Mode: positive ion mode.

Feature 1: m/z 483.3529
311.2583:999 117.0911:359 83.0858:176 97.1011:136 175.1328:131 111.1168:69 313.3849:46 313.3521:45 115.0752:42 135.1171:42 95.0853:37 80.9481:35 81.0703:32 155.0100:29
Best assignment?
Ion formula probably C24H51O9+. This scan alone may not settle the call. Much of the strong signal is not assigned to this ion. It comes off at 456 s.

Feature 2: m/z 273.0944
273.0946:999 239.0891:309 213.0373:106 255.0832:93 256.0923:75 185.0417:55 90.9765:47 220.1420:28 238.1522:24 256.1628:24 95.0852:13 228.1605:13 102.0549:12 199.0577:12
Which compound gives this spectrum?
Neutral losses: H2O to 255.0832. Tentative formulas, best first: C16H17O2S+ 0.41. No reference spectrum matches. It comes off at 457 s.

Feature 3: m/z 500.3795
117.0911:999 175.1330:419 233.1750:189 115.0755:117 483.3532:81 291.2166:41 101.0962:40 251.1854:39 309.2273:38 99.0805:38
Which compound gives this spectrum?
Likely PPG (8), CC(O)COC(C)COC(C)COC(C)COC(C)COC(C)COC(C)COC(C)CO (C24H50O9, [M+NH4]+). Class: Organooxygen compounds. It comes off at 458 s.
Candidates for C24H50O9 [M+NH4]+, with the chance of each: PPG (8), CC(O)COC(C)COC(C)COC(C)COC(C)COC(C)COC(C)COC(C)CO (0.77); OCCCOCCCOCCCOCCCOCCCOCCCOCCCOCCCO (0.05); CC(O)COC(C)COC(C)COC(C)COCC(C)OCC(C)OCC(C)OCC(C)O (0.04); none of these (0.14)
Fragment ions: 101.0962 C6H13O+; 115.0755 C6H11O2+; 117.0911 C6H13O2+; 175.1330 C9H19O3+; 233.1750 C12H25O4+; 483.3532 C24H51O9+ (NH3 lost)

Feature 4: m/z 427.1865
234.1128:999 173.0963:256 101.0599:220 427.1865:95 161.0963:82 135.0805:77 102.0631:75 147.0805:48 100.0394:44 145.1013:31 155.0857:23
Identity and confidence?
Tentatively CC(C)(c1ccc(OCC2CNC(=O)O2)cc1)c1ccc(OCC2CNC(=O)O2)cc1 (C23H26N2O6, [M+H]+). It comes off at 474 s.
Candidates for C23H26N2O6 [M+H]+, with the chance of each: CC(C)(c1ccc(OCC2CNC(=O)O2)cc1)c1ccc(OCC2CNC(=O)O2)cc1 (0.52); CC(C)(c1ccc(OCC2COC(=N)O2)cc1)c1ccc(OCC2COC(=N)O2)cc1 (in silico) (0.03); none of these (0.45)
Fragment ions: 100.0394 C4H6NO2+; 101.0599 C5H9O2+; 135.0805 C9H11O+; 147.0805 C10H11O+; 161.0963 C11H13O+; 173.0963 C12H13O+; 234.1128 C13H16NO3+ (C10H11NO3 lost); 427.1865 C23H27N2O6+ precursor

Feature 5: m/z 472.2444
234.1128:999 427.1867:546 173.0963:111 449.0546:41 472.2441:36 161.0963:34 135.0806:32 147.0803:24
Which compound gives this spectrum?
Likely formula C25H33N3O6 ([M+H]+, ion C25H34N3O6+). It comes off at 475 s.
Fragment ions: 173.0963 C12H13O+; 234.1128 C13H16NO3+; 427.1867 C23H27N2O6+ (C2H7N lost); 472.2441 C25H34N3O6+ precursor

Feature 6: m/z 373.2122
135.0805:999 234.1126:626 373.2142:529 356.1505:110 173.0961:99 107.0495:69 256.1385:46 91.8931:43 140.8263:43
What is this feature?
Ion formula probably C21H29N2O4+. It comes off at 478 s.
Fragment ions: 107.0495 C7H7O+; 135.0805 C9H11O+; 173.0961 C12H13O+; 234.1126 C13H16NO3+ (C8H13NO lost); 373.2142 C21H29N2O4+ precursor

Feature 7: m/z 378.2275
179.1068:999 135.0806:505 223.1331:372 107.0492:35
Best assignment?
Likely CC(C)(c1ccc(OCCO)cc1)c1ccc(OCCOCCO)cc1 (C21H28O5, [M+NH4]+). Class: Benzene and substituted derivatives. It comes off at 481 s.
Candidates for C21H28O5 [M+NH4]+, with the chance of each: CC(C)(c1ccc(OCCO)cc1)c1ccc(OCCOCCO)cc1 (0.81); none of these (0.19)
Fragment ions: 135.0806 C9H11O+; 179.1068 C11H15O2+ from *C(C)(C)c1ccc(OCCO)cc1; 223.1331 C13H19O3+ from *C(C)(C)c1ccc(OCCOCCO)cc1

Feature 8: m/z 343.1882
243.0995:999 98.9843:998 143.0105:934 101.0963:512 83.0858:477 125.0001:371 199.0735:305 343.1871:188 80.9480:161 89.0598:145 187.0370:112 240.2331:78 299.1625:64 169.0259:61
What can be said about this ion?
Tentatively bis(2-butoxyethyl) 2-hydroxyethyl phosphate, CCCCOCCOP(=O)(OCCO)OCCOCCCC (C14H31O7P, [M+H]+). Class: Organic phosphoric acids and derivatives. It comes off at 482 s.
Candidates for C14H31O7P [M+H]+, with the chance of each: bis(2-butoxyethyl) 2-hydroxyethyl phosphate, CCCCOCCOP(=O)(OCCO)OCCOCCCC (0.63); CCCCOCCOCCOP(=O)(O)OCCOCCCC (in silico) (0.05); none of these (0.32)
Fragment ions: 83.0858 C6H11+; 89.0598 C4H9O2+; 98.9843 H4O4P+; 101.0963 C6H13O+; 125.0001 C2H6O4P+; 143.0105 C2H8O5P+; 169.0259 C4H10O5P+ (C10H22O2 lost); 187.0370 C4H12O6P+ (C10H20O lost); 199.0735 C6H16O5P+ (C8H16O2 lost); 243.0995 C8H20O6P+ (C6H12O lost); 299.1625 C12H28O6P+ (C2H4O lost); 343.1871 C14H32O7P+ precursor

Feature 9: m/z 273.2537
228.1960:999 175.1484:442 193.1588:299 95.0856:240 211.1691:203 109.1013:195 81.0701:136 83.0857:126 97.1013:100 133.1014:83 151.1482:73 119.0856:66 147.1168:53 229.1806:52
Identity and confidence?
Neutral losses: C2H7N to 228.1960. Small ions: 151.1482 C11H19+, 109.1013 C8H13+, 97.1013 C7H13+, 95.0856 C7H11+, 83.0857 C6H11+, 81.0701 C6H9+. Tentative formulas, best first: C15H33N2O2+ 0.15. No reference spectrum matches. It comes off at 483 s.

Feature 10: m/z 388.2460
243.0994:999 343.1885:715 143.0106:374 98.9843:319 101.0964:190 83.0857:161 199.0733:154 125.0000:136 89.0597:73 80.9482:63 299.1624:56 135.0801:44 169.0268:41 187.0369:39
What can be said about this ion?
Likely formula C16H35O7P ([M+NH4]+, ion C16H39NO7P+). Class: Organic phosphoric acids and derivatives. It comes off at 484 s.
Candidates for C16H35O7P [M+NH4]+, with the chance of each: CCCCOCCOP(=O)(OCCOCC)OCCOCCCC (in silico) (0.10); none of these (0.90)
Fragment ions: 83.0857 C6H11+; 89.0597 C4H9O2+; 98.9843 H4O4P+; 101.0964 C6H13O+; 125.0000 C2H6O4P+; 135.0801 C9H11O+; 143.0106 C2H8O5P+; 169.0268 C4H10O5P+; 199.0733 C6H16O5P+ (C10H23NO2 lost); 243.0994 C8H20O6P+ (C8H19NO lost); 299.1624 C12H28O6P+ (C4H11NO lost); 343.1885 C14H32O7P+ (C2H7N lost)

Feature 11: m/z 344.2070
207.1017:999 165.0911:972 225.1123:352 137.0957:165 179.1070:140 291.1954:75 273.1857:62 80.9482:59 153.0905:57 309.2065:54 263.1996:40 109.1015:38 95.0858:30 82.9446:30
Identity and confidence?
The ion is C17H30NO6+. Class: Prenol lipids. It comes off at 486 s.
Fragment ions: 137.0957 C9H13O+; 153.0905 C9H13O2+ (C8H17NO4 lost); 165.0911 C10H13O2+ (C7H17NO4 lost); 179.1070 C11H15O2+ (C6H15NO4 lost); 225.1123 C12H17O4+ (C5H13NO2 lost)

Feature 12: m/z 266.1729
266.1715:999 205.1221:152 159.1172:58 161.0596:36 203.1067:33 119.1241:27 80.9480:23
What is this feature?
The ion is C13H25NNaO3+. This ion alone may not settle the call. It comes off at 489 s.

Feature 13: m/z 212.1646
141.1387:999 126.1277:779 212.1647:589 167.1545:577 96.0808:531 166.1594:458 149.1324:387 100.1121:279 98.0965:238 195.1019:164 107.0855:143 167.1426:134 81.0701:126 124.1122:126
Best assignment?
The ion is C12H22NO2+. It comes off at 489 s.
Fragment ions: 81.0701 C6H9+ (C6H13NO2 lost); 96.0808 C6H10N+ (C6H12O2 lost); 98.0965 C6H12N+ (C6H10O2 lost); 100.1121 C6H14N+ (C6H8O2 lost); 107.0855 C8H11+ (C4H11NO2 lost); 124.1122 C8H14N+ (C4H8O2 lost); 126.1277 C8H16N+ (C4H6O2 lost); 149.1324 C11H17+ (CH5NO2 lost); 166.1594 C11H20N+ (CH2O2 lost); 167.1426 C11H19O+ (CH3NO lost); 212.1647 C12H22NO2+ precursor

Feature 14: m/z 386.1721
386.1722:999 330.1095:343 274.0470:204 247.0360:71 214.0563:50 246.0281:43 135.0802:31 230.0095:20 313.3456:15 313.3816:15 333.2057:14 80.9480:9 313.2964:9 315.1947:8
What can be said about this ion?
Ion formula probably C21H28N3S2+. It comes off at 491 s.
Fragment ions: 214.0563 C12H10N2S+•; 230.0095 C12H8NS2+ (C9H20N2 lost); 246.0281 C12H10N2S2+•; 247.0360 C12H11N2S2+ (C9H17N lost); 274.0470 C13H12N3S2+ (C8H16 lost); 330.1095 C17H20N3S2+ (C4H8 lost); 386.1722 C21H28N3S2+ precursor

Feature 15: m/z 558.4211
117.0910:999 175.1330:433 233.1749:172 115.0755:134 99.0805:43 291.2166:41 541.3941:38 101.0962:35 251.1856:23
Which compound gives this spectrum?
Tentatively PPG (9), CC(O)COC(C)COC(C)COC(C)COC(C)COC(C)COC(C)COC(C)COC(C)CO (C27H56O10, [M+NH4]+). Class: Organooxygen compounds. It comes off at 499 s.
Candidates for C27H56O10 [M+NH4]+, with the chance of each: PPG (9), CC(O)COC(C)COC(C)COC(C)COC(C)COC(C)COC(C)COC(C)COC(C)CO (0.67); none of these (0.33)
Fragment ions: 99.0805 C6H11O+; 115.0755 C6H11O2+; 117.0910 C6H13O2+; 175.1330 C9H19O3+; 233.1749 C12H25O4+; 291.2166 C15H31O5+

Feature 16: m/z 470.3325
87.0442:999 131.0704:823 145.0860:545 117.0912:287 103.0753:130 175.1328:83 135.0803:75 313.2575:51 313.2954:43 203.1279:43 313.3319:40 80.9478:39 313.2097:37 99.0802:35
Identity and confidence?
Likely formula C22H44O9 ([M+NH4]+, ion C22H48NO9+). It comes off at 501 s.
Fragment ions: 87.0442 C4H7O2+; 103.0753 C5H11O2+; 117.0912 C6H13O2+; 131.0704 C6H11O3+; 135.0803 C9H11O+; 145.0860 C7H13O3+; 175.1328 C9H19O3+; 203.1279 C10H19O4+

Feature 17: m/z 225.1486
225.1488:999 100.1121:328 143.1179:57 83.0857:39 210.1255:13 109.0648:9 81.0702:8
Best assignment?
Ion formula probably C13H21O3+. This ion alone may not settle the call. It comes off at 503 s.

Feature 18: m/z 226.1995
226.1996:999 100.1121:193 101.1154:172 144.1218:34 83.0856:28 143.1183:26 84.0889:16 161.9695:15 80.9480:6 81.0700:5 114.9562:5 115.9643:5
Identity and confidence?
Best structure, with high confidence: Dicyclohexylurea, O=C(NC1CCCCC1)NC1CCCCC1 (C13H24N2O, [M+H]+). What was isolated is the M+1 isotope of that ion. It comes off at 505 s.

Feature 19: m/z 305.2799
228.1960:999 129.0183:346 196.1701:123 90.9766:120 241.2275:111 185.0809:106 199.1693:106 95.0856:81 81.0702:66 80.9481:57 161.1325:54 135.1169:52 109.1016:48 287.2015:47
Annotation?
Small ions: 95.0856 C7H11+, 81.0702 C6H9+. No formula scored well. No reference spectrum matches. It comes off at 506 s.

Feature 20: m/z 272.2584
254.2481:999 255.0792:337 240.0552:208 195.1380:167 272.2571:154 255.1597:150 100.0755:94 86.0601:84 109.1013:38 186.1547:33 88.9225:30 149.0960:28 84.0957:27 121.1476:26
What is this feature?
Likely formula C16H33NO2 ([M+H]+, ion C16H34NO2+). This scan alone may not settle the call. It comes off at 506 s.
Candidates for C16H33NO2 [M+H]+, with the chance of each: CCCCCCCCCCCCN1CCOC(O)C1 (in silico) (0.10); none of these (0.90)
Fragment ions: 86.0601 C4H8NO+ (C12H26O lost); 100.0755 C5H10NO+ (C11H24O lost); 254.2481 C16H32NO+ (H2O lost); 272.2571 C16H34NO2+ precursor

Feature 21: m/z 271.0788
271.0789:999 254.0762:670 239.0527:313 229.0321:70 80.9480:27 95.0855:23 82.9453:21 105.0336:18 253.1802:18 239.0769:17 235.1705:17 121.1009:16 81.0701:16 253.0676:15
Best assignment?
Ion formula probably C16H15O2S+. It comes off at 506 s.
Fragment ions: 229.0321 C13H9O2S+ (C3H6 lost); 239.0527 C15H11OS+ (CH4O lost); 254.0762 C16H14OS+•; 271.0789 C16H15O2S+ precursor

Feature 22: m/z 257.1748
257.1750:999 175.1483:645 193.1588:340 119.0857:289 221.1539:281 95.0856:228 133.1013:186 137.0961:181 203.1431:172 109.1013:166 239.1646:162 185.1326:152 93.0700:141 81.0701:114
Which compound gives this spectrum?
Tentatively the lipid FA 14:2;O2 (C14H24O4, [M+H]+). It comes off at 509 s.
Fragment ions: 81.0701 C6H9+ (C8H16O4 lost); 93.0700 C7H9+ (C7H16O4 lost); 95.0856 C7H11+ (C7H14O4 lost); 109.1013 C8H13+ (C6H12O4 lost); 119.0857 C9H11+ (C5H14O4 lost); 133.1013 C10H13+ (C4H12O4 lost); 137.0961 C9H13O+ (C5H12O3 lost); 175.1483 C13H19+ (CH6O4 lost); 185.1326 C14H17+ (H8O4 lost); 193.1588 C13H21O+ (CH2O2 + H2O lost); 203.1431 C14H19O+ (3 H2O lost); 221.1539 C14H21O2+ (2 H2O lost); 239.1646 C14H23O3+ (H2O lost); 257.1750 C14H25O4+ precursor

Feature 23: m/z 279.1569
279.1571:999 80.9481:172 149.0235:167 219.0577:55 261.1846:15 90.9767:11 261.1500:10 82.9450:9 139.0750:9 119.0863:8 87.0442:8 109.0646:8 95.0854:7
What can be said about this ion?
The ion is C14H24NaO4+. This ion alone may not settle the call. It comes off at 509 s.

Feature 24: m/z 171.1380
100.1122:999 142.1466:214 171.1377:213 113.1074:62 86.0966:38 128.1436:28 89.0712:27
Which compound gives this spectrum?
Likely formula C10H18O2 ([M+H]+, ion C10H19O2+). Much of the strong signal is not assigned to this ion. It comes off at 511 s.

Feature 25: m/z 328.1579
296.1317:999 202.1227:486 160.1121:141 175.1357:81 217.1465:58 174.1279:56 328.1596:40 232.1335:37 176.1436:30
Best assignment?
Neutral losses: CH4O to 296.1317. Tentative formulas, best first: C16H26NO4S+ 0.82. Top candidate: [M+H]+ of C16H25NO4S. If C16H26NO4S+: main product ions: 296.1317 C15H22NO3S+, 202.1227 C13H16NO+, 174.1279 C12H16N+, 160.1121 C11H14N+. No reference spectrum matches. It comes off at 519 s.

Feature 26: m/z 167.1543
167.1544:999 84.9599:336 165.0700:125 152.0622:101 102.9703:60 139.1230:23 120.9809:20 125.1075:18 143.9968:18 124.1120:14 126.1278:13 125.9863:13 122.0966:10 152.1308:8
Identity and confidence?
Ion formula probably C10H19N2+. This spectrum alone may not be enough to confirm it. It comes off at 524 s.

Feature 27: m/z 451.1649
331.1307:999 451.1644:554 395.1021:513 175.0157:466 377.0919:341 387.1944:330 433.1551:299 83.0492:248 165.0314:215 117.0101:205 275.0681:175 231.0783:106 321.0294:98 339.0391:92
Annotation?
Neutral losses: H2O to 433.1551, C4H8 to 395.1021. Small ions: 83.0492 C5H7O+. Tentative formulas, best first: C24H29NaO5P+ 0.12. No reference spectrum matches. It comes off at 530 s.

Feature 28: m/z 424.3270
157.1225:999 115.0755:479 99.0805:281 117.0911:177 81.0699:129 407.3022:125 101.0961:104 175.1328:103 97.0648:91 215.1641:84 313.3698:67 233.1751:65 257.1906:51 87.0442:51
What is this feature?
Tentatively C=CCOCC(C)OCC(C)OCC(C)OCC(C)OCC(C)OCC(C)O (C21H42O7, [M+NH4]+). Class: Organooxygen compounds. It comes off at 541 s.
Candidates for C21H42O7 [M+NH4]+, with the chance of each: C=CCOCC(C)OCC(C)OCC(C)OCC(C)OCC(C)OCC(C)O (0.62); none of these (0.38)
Fragment ions: 81.0699 C6H9+; 87.0442 C4H7O2+; 97.0648 C6H9O+; 99.0805 C6H11O+; 101.0961 C6H13O+; 115.0755 C6H11O2+; 117.0911 C6H13O2+; 157.1225 C9H17O2+; 175.1328 C9H19O3+; 215.1641 C12H23O3+; 233.1751 C12H25O4+ (C9H21NO3 lost)

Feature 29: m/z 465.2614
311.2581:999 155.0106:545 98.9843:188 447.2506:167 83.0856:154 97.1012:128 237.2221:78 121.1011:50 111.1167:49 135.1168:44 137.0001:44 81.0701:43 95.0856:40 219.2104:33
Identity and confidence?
Tentatively the lipid LPG 16:1 (C22H43O9P, [M+H-H2O]+). It comes off at 545 s.
Fragment ions: 81.0701 C6H9+; 83.0856 C6H11+; 97.1012 C7H13+; 98.9843 H4O4P+; 111.1167 C8H15+; 121.1011 C9H13+; 135.1168 C10H15+; 137.0001 C3H6O4P+; 155.0106 C3H8O5P+; 237.2221 C16H29O+; 311.2581 C19H35O3+ (C3H7O5P lost); 447.2506 C22H40O7P+ (H2O lost)

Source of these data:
Source given for the study: Ocean Environmental Samples
Acquired on: Q Exactive
Method: Q Exactive
Data set: 220420 EcoHABMBARI0421 EnvMetabOrbi
Tags: Ocean
MassIVE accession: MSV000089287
